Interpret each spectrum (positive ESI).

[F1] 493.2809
84.0809 45 C5H10N+
98.0964 107 C6H12N+
100.0757 71 C5H10NO+
112.1121 69 C7H14N+
119.0492 112 C8H7O+
120.0573 72 C8H8O+•
129.1385 53 C7H17N2+
155.1179 239 C8H15N2O+
156.1216 21
169.1336 25 C9H17N2O+
212.1758 45 C11H22N3O+
214.1914 57 C11H24N3O+
229.2022 111 C11H25N4O+
251.0701 156 C16H11O3+
252.0735 30
253.0856 33 C16H13O3+
265.0856 369 C17H13O3+
266.0890 71
269.0807 24
322.1432 49 C20H20NO3+
348.1602 20 C22H22NO3+
419.1968 34 C25H27N2O4+ (loss of C3H10N2)
450.2390 53 C26H32N3O4+ (loss of C2H5N)
464.2542 79 C27H34N3O4+ (loss of CH3N)
465.2570 33
476.2545 48 C28H34N3O4+ (loss of NH3)
477.2569 21
493.2808 999 precursor
Interpretation: Tentatively O=C1C2c3cc(ccc3OC2c2ccc(O)cc2)C2CC(O)=NCCCN1CCCCNCCCN2 or a related isomer (C28H36N4O4, [M+H]+). Likely class: 2-arylbenzofuran flavonoids. It comes off at 138 s.
Ranked candidates for C28H36N4O4 [M+H]+: 0.35 O=C1C2c3cc(ccc3OC2c2ccc(O)cc2)C2CC(O)=NCCCN1CCCCNCCCN2 | 0.12 O=C1CC2NCCCNCCCCN(CCCN1)C(=O)C=Cc1ccc(O)c(c1)Oc1ccc2cc1 | 0.11 O=C1CC2NCCCNCCCCN(CCCN1)C(=O)C1c3c(cccc32)OC1c1ccc(O)cc1 | 0.06 O=C1CC2NCCCCNCCCN(CCCN1)C(=O)C1c3cc2ccc3OC1c1ccc(O)cc1 | 0.36 none of these

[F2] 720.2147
85.0285 81 C4H5O2+
97.0285 28
144.0657 47 C6H10NO3+
230.1023 999 C10H16NO5+
231.1057 132
260.1131 37
287.0550 41 C15H11O6+
299.0544 154 C16H11O6+
300.0583 29
313.0341 71 C16H9O7+
315.0485 88 C16H11O7+
323.0549 62 C18H11O6+
327.0498 88 C17H11O7+
329.0648 43 C17H13O7+
339.0559 41 C11H15O12+
351.0492 58 C19H11O7+
368.0766 76 C19H14NO7+
376.1607 57 C16H26NO9+
394.0916 28
395.0846 63
458.1084 119 C22H20NO10+
459.1120 36
512.1188 112 C25H22NO11+
513.1213 33
538.1339 54 C27H24NO11+
556.1448 48 C27H26NO12+
574.1554 150 C27H28NO13+
575.1592 59
Interpretation: Best ion formula, uncertain: C33H38NO17+. Another ion of the same compound would help confirm this. It comes off at 137 s.

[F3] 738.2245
85.0285 146 C4H5O2+
162.0762 60 C6H12NO4+
200.0918 69 C9H14NO4+
212.0918 471 C10H14NO4+
213.0952 57
230.1023 999 C10H16NO5+
231.1055 120
242.1022 86 C11H16NO5+
248.1128 89 C10H18NO6+
287.0547 67 C15H11O6+
299.0543 270 C16H11O6+
313.0337 139 C16H9O7+
315.0485 207 C16H11O7+
323.0548 64 C18H11O6+
327.0496 178 C17H11O7+
329.0653 165 C17H13O7+
339.0554 68 C11H15O12+
351.0493 70 C19H11O7+
368.0774 93 C19H14NO7+
376.1604 94 C16H26NO9+
394.0929 59 C21H16NO7+
395.0756 103 C21H15O8+
413.0867 198 C21H17O9+
414.0911 60
512.1187 90 C25H22NO11+
538.1339 75
556.1448 82 C27H26NO12+
574.1549 113 C27H28NO13+
Interpretation: Likely formula C33H39NO18 ([M+H]+, ion C33H40NO18+). It comes off at 140 s.

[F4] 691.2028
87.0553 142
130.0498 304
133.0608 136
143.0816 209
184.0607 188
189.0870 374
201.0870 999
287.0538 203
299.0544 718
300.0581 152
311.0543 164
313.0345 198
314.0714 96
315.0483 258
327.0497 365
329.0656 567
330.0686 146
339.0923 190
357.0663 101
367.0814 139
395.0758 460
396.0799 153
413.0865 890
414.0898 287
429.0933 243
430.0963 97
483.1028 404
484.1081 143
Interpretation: Fragments with one fitting formula: 130.0498 C5H8NO3+, 87.0553 C3H7N2O+. Formula: undetermined. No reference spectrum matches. It comes off at 145 s.

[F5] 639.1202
81.0336 55 C5H5O+
85.0286 34
87.0085 20
97.0285 50 C5H5O2+
99.0451 26
105.0193 25
109.0285 136 C6H5O2+
127.0390 242 C6H7O3+
137.0234 999 C7H5O3+
138.0267 84
179.0339 93 C9H7O4+
203.0371 30
287.0544 167 C15H11O6+
288.0583 37
305.0651 266 C15H13O7+
306.0685 47
395.0852 28
447.3559 27
Interpretation: Best ion formula, uncertain: C27H27O18+. It comes off at 138 s.

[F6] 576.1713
85.0285 131 C4H5O2+
86.0601 173 C4H8NO+
129.0546 39
287.0540 25
299.0543 188 C16H11O6+
300.0578 39
311.0546 40
313.0331 25
314.0652 999 C16H12NO6+
315.0695 201
327.0495 122 C17H11O7+
328.0529 26
329.0651 196 C17H13O7+
330.0686 45
339.0866 25
345.0602 46 C17H13O8+
368.0766 273 C19H14NO7+
369.0801 70
394.0919 33
395.0752 59 C21H15O8+
412.1031 25
413.0863 78 C21H17O9+
414.0894 25
430.1131 175 C21H20NO9+
431.1165 50
460.1242 36
Interpretation: Best ion formula, uncertain: C27H30NO13+. A better scan would help confirm this. It comes off at 138 s.

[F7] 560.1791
86.0973 197 C5H12N+
200.0920 321 C9H14NO4+
287.0552 460 C15H11O6+
299.0599 233 C9H15O11+
314.0724 163 C9H16NO11+
323.0552 257 C18H11O6+
337.0764 270 C12H17O11+
349.0757 206 C13H17O11+
353.0660 411 C19H13O7+
363.0931 202 C14H19O11+
364.0900 172 C13H18NO11+
365.0739 211
375.0915 195 C15H19O11+
381.1024 205 C14H21O12+
390.1049 166 C15H20NO11+
395.0833 209 C17H17NO10+•
403.0810 240
421.0917 555
426.1249 166
433.0914 335 C24H17O8+
456.1266 353
462.1288 174 C26H22O8+•
480.1304 788 C25H22NO9+ (loss of C2H8O3)
481.1352 310
506.1532 220
524.1556 999 C27H26NO10+ (loss of 2 H2O)
525.1594 409
542.1744 227
Interpretation: Likely formula C27H29NO12 ([M+H]+, ion C27H30NO12+). It comes off at 139 s.

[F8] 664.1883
85.0286 69 C4H5O2+
110.0600 71 C6H8NO+
116.0707 79 C5H10NO2+
128.0707 58 C6H10NO2+
156.0656 349 C7H10NO3+
162.0760 65 C6H12NO4+
174.0761 399 C7H12NO4+
287.0545 526 C15H11O6+
288.0580 91
299.0544 422 C16H11O6+
300.0587 86
311.0544 53 C17H11O6+
313.0388 67 C9H13O12+
315.0491 126 C16H11O7+
316.0591 40 C19H10NO4+
327.0498 239 C17H11O7+
328.0591 42
329.0653 999 C17H13O7+
330.0686 223
345.0609 73 C17H13O8+
395.0854 70
402.0833 97 C19H16NO9+
413.0867 115 C21H17O9+
456.0924 149 C22H18NO10+
457.0963 48
500.1169 64 C24H22NO11+
518.1289 139 C24H24NO12+
519.1337 56
Interpretation: Likely formula C30H33NO16 ([M+H]+, ion C30H34NO16+). It comes off at 134 s.

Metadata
Species: Zea mays
MS platform: Q-Exactive
Preparation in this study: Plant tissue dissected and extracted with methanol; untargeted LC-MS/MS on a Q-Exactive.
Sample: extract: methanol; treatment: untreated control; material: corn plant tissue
Project: Corn-Bacillus Interaction V
